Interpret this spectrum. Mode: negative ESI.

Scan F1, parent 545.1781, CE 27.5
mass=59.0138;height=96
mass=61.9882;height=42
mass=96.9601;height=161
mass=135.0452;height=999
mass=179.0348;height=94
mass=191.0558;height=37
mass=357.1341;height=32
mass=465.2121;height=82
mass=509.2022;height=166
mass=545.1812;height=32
Neutral losses: HCl to 509.2022. Fragments with one fitting formula: 59.0138 C2H3O2-.

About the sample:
Organism listed for the study: Forsythia viridissima
Mass spectrometer: Q Exactive
Title: Reference metabolome of Forsythia viridissima, several tissues, redundant spectra removed
